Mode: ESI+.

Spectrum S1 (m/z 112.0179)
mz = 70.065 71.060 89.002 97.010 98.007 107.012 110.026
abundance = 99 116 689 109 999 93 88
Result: No confident formula. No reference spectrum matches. RT 16.2 min.

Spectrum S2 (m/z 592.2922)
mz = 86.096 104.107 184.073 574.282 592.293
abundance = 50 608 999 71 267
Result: Low-mass fragments fit 104.107 C5H14NO+. Ranked ion formulas (unconfirmed): C31H46NO8S+ 0.10. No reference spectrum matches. RT 16.4 min.

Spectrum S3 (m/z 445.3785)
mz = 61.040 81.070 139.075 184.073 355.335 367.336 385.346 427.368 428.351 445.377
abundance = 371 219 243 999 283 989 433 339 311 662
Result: Neutral losses: H2O to 427.368. Low-mass fragments fit 81.070 C6H9+. No confident formula. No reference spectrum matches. RT 16.4 min.

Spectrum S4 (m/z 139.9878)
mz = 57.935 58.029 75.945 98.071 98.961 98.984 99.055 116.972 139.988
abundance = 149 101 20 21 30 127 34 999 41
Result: Probably not a sample metabolite as such: nickel adduct ion, NiC4H6N2+. RT 16.5 min.

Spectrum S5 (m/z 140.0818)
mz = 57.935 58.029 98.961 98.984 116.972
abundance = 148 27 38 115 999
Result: Best ion formula, uncertain: C6H10N3O+. A better scan would help confirm this. Much of the strong signal is not assigned to this ion. RT 16.6 min.

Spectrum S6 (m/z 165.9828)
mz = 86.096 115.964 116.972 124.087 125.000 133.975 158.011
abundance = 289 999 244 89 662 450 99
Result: Likely inorganic or metal-containing ion. RT 16.6 min.

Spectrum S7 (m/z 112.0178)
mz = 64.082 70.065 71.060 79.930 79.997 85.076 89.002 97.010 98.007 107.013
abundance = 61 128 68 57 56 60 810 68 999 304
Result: No confident formula. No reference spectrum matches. RT 16.8 min.

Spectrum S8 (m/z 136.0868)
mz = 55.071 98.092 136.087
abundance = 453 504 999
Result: Best ion formula, uncertain: C7H10N3+. A better scan would help confirm this. RT 17.1 min.

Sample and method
Species: Homo sapiens
Method: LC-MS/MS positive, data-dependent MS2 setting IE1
Material: serum
Dataset: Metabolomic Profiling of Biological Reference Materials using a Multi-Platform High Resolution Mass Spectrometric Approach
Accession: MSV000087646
